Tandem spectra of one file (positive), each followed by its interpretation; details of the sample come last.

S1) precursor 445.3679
{83.0858, 2.5} (C6H11+)
{121.1016, 4.7} (C9H13+)
{137.0624, 2.9}
{139.0789, 8.0}
{151.0760, 3.0} (C9H11O2+)
{163.1455, 2.2}
{165.0914, 3.4} (C10H13O2+)
{179.0711, 3.3} (C10H11O3+)
{185.1177, 12.1} (C10H17O3+)
{186.1179, 10.4}
{193.0852, 5.9} (C11H13O3+)
{217.1226, 3.1} (C14H17O2+)
{289.2906, 5.4} (C21H37+)
{307.3016, 14.9} (C21H39O+)
{375.2936, 2.7}
{396.3673, 2.8}
{403.3573, 5.3} (C27H47O2+)
{417.3750, 6.9} (C28H49O2+)
{427.3519, 14.4}
{428.3266, 5.1}
{428.3740, 29.5}
{445.3658, 100.0} (C29H49O3+ precursor)
What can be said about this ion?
Ion formula probably C29H49O3+. A better scan would help confirm this. Retention 5.5 min.

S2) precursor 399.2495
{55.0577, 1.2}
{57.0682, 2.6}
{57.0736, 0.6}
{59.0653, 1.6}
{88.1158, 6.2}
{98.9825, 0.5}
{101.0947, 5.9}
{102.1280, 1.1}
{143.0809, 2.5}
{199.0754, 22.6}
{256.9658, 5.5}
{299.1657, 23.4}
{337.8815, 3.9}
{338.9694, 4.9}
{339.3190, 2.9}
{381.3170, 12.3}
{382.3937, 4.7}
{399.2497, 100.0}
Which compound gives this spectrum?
Composition C18H40O7P+; not identified further. A better scan would help confirm this. Retention 5.8 min.

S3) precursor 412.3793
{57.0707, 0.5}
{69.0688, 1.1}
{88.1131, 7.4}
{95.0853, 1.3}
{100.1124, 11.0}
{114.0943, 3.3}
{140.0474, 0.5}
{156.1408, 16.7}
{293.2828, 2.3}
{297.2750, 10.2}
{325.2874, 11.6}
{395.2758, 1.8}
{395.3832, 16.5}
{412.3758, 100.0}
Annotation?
Small ions: 100.1124 C6H14N+, 95.0853 C7H11+, 88.1131 C5H14N+. Retention 5.5 min.

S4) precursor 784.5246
{184.0754, 4.2} (C12H10NO+)
{203.1433, 2.2}
{219.1740, 100.0} (C15H23O+)
{599.5020, 8.7}
{726.5308, 2.3}
{784.5269, 35.8} (C48H70N3O6+ precursor)
What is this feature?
Ion C48H70N3O6+, likely [M+H]+ of C48H69N3O6; structure open. Likely class: Benzene and substituted derivatives. Retention 5.6 min.
Chance of each structure for C48H69N3O6 [M+H]+: 30% Irganox 3114, CC(C)(C)c1cc(Cn2c(=O)n(Cc3cc(C(C)(C)C)c(O)c(C(C)(C)C)c3)c(=O)n(Cc3cc(C(C)(C)C)c(O)c(C(C)(C)C)c3)c2=O)cc(C(C)(C)C)c1O | 70% other

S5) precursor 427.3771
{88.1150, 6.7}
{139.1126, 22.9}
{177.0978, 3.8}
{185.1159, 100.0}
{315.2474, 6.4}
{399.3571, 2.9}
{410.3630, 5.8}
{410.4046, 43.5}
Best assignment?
Composition C26H51O4+; not identified further. A better scan would help confirm this. Retention 5.6 min.

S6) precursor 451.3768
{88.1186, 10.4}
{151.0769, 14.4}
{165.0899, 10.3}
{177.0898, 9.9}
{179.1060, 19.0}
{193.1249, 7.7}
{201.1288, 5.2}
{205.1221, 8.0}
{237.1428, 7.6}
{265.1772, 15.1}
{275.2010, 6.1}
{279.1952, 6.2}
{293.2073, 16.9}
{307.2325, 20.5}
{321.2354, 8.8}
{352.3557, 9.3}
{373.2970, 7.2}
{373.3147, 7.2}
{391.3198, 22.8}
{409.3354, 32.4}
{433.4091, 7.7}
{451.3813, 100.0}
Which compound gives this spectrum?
No confident match or formula. Retention 5.6 min.

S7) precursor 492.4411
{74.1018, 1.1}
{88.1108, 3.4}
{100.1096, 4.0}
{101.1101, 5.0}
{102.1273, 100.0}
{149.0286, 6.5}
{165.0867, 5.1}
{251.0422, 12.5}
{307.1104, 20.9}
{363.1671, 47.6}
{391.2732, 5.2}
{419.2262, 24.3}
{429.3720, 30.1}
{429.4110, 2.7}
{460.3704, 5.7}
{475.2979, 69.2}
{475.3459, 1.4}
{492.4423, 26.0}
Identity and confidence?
Ion formula probably C31H58NO3+. Retention 5.5 min.

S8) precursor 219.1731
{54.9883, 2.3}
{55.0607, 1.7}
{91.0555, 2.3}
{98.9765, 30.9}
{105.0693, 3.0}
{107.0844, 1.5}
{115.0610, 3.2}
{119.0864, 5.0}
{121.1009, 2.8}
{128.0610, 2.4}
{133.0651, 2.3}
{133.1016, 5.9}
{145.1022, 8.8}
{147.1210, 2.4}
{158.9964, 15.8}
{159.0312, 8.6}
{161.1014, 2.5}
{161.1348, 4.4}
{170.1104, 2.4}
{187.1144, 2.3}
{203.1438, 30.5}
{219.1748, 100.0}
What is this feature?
Small ions: 145.1022 C11H13+, 133.1016 C10H13+, 121.1009 C9H13+, 105.0693 C8H9+. Retention 5.6 min.

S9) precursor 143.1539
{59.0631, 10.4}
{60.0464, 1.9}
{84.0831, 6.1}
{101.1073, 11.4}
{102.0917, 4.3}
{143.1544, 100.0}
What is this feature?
Ion C8H19N2+, likely [M+H]+ of C8H18N2; structure open. Retention 5.4 min.

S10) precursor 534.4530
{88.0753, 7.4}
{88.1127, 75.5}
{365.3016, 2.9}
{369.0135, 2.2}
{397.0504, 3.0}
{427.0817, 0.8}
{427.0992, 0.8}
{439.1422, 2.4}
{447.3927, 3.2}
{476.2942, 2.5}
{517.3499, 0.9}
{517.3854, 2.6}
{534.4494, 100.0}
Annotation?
Candidate ion formulas, none certain: C33H60NO4+ 0.40. Small ions: 88.1127 C5H14N+, 88.0753 C4H10NO+. Retention 5.5 min.

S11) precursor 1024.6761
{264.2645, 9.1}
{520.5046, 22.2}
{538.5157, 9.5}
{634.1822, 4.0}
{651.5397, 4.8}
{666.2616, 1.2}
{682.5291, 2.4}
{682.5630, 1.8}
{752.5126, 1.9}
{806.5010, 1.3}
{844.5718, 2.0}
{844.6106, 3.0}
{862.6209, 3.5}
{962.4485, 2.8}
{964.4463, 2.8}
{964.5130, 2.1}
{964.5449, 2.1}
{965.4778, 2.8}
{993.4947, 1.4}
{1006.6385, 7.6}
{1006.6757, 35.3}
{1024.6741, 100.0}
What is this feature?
Composition C52H98NO18+; not identified further. Retention 5.7 min.

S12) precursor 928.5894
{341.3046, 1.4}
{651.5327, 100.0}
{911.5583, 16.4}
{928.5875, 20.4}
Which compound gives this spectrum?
A weak lead: PI 40:6, C49H83O13P, [M+NH4]+. Retention 5.7 min.

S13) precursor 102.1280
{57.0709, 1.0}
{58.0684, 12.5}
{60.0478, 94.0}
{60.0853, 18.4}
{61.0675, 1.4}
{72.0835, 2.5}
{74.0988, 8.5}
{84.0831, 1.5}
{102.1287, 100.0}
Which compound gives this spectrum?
Ion formula probably C6H16N+. Some main peaks are unassigned, so the spectrum may be mixed. Retention 5.9 min.

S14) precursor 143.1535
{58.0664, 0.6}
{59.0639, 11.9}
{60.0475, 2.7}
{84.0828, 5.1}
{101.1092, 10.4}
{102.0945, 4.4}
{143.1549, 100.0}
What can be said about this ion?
Ion formula probably C8H19N2+. This spectrum alone may not be enough to confirm it. Retention 5.9 min.

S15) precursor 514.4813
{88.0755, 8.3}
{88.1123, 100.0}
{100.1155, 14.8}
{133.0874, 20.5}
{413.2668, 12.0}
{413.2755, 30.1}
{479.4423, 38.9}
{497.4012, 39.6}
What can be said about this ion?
Small ions: 88.1123 C5H14N+, 88.0755 C4H10NO+. Retention 5.6 min.

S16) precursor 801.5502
{203.1426, 4.5} (C14H19O+)
{219.1737, 100.0} (C15H23O+)
{566.3588, 1.2}
{672.3990, 1.2}
{728.4612, 4.9} (C44H62N3O6+)
{784.5242, 30.5} (C48H70N3O6+)
{801.5487, 76.7} (C48H73N4O6+ precursor)
What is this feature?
Tentatively Irganox 3114, CC(C)(C)c1cc(Cn2c(=O)n(Cc3cc(C(C)(C)C)c(O)c(C(C)(C)C)c3)c(=O)n(Cc3cc(C(C)(C)C)c(O)c(C(C)(C)C)c3)c2=O)cc(C(C)(C)C)c1O (C48H69N3O6, [M+NH4]+). Likely class: Benzene and substituted derivatives. Retention 5.5 min.
Chance of each structure for C48H69N3O6 [M+NH4]+: 66% Irganox 3114, CC(C)(C)c1cc(Cn2c(=O)n(Cc3cc(C(C)(C)C)c(O)c(C(C)(C)C)c3)c(=O)n(Cc3cc(C(C)(C)C)c(O)c(C(C)(C)C)c3)c2=O)cc(C(C)(C)C)c1O | 34% other

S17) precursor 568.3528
{327.0767, 7.6} (C18H16O4P+)
{383.1389, 18.8} (C22H24O4P+)
{439.2020, 55.0} (C26H32O4P+)
{495.2651, 46.5} (C30H40O4P+)
{551.3281, 100.0} (C34H48O4P+)
{568.3524, 15.7} (C34H51NO4P+ precursor)
What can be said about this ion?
Ion C34H51NO4P+, likely [M+NH4]+ of C34H47O4P; structure open. Retention 5.6 min.
Chance of each structure for C34H47O4P [M+NH4]+: 22% bis(2,4-ditert-butylphenyl) phenyl phosphate, CC(C)(C)c1ccc(OP(=O)(Oc2ccccc2)Oc2ccc(C(C)(C)C)cc2C(C)(C)C)c(C(C)(C)C)c1 | 12% CC(C)(C)c1ccc(OP(=O)(Oc2ccc(C(C)(C)C)cc2)Oc2ccc(C(C)(C)C)cc2C(C)(C)C)cc1 (in silico) | 66% other

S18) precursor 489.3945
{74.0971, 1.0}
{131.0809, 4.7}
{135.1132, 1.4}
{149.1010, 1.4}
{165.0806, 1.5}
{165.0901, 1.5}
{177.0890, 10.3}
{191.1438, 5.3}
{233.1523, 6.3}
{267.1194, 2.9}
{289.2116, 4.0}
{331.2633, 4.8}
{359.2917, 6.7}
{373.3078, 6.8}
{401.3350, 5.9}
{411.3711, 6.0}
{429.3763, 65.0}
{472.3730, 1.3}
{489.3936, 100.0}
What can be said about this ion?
Precursor loses C2H4O2 to 429.3763. Small ions: 131.0809 C5H11N2O2+. Retention 5.9 min.

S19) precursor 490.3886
{83.0872, 4.0}
{100.1129, 54.2} (C6H14N+)
{119.0839, 1.8}
{137.0947, 0.9}
{160.0853, 0.9}
{165.0946, 2.7}
{177.0906, 2.1}
{178.0921, 2.6}
{233.1516, 1.1}
{360.3023, 1.9}
{374.3079, 1.0}
{384.3730, 2.0}
{391.2723, 1.8}
{391.2956, 0.7}
{402.3505, 0.8}
{403.3472, 1.4}
{407.2661, 1.0}
{412.3490, 0.8}
{429.1135, 0.9}
{429.3736, 2.1}
{430.3756, 14.6}
{490.3906, 100.0} (C30H52NO4+ precursor)
Annotation?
Ion C30H52NO4+, likely [M+H]+ of C30H51NO4; structure open. Retention 5.8 min.

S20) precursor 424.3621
{84.0804, 2.5}
{86.0999, 1.9}
{89.0608, 6.9}
{133.0872, 14.8}
{149.0167, 1.6}
{151.1013, 1.2}
{177.1078, 7.2}
{208.1764, 4.9}
{239.1483, 95.7} (C10H23O6+)
{317.0016, 3.6}
{325.2802, 11.6}
{364.2727, 2.6}
{373.7607, 1.3}
{407.3304, 51.6}
{424.3640, 100.0} (C22H50NO6+ precursor)
Annotation?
Ion formula probably C22H50NO6+. This spectrum alone may not be enough to confirm it. Retention 5.9 min.
Chance of each structure for C22H46O6 [M+NH4]+: 13% Laureth-5, CCCCCCCCCCCCOCCOCCOCCOCCOCCO | 11% CCCCCCCCCCC(C)OCCOCCOCCOCCOCCO | 5% CCCCCCCCCC(CC)OCCOCCOCCOCCOCCO | 71% other

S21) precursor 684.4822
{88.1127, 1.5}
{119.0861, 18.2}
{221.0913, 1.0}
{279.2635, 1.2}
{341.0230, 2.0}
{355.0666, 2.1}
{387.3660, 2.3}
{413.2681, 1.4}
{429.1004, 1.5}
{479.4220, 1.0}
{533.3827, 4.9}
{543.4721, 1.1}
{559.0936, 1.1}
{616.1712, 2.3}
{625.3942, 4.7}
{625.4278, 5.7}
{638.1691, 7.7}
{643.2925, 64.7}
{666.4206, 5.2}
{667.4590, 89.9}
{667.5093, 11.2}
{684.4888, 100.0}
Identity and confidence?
Precursor loses NH3 to 667.4590. Small ions: 119.0861 C9H11+. Retention 5.8 min.

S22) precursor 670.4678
{105.0702, 10.0} (C8H9+)
{129.0547, 1.4}
{413.3260, 6.5} (C24H45O5+)
{529.3508, 1.1}
{533.3823, 7.5} (C32H53O6+)
{547.3611, 3.5}
{635.4326, 1.6}
{653.4403, 100.0} (C40H61O7+)
{670.4677, 50.4} (C40H64NO7+ precursor)
Which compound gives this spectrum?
[M+NH4]+ of C40H60O7; a weak lead is CCCCCCCCCCCCCCCCCC(=O)OCC(O)C1OC(c2ccc(C)cc2)OC2COC(c3ccc(C)cc3)OC21 or something close to it. Retention 5.7 min.
Chance of each structure for C40H60O7 [M+NH4]+: 59% CCCCCCCCCCCCCCCCCC(=O)OCC(O)C1OC(c2ccc(C)cc2)OC2COC(c3ccc(C)cc3)OC21 | 41% other

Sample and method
Source: Homo sapiens
Sample: clinical group: Sudden Infant Death Syndrome; method: positive mode; material: postmortem serum
Study: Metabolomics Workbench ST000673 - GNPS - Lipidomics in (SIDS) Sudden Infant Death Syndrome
Tags: Metabolomics Workbench, ST000673, MS analysis
Accession: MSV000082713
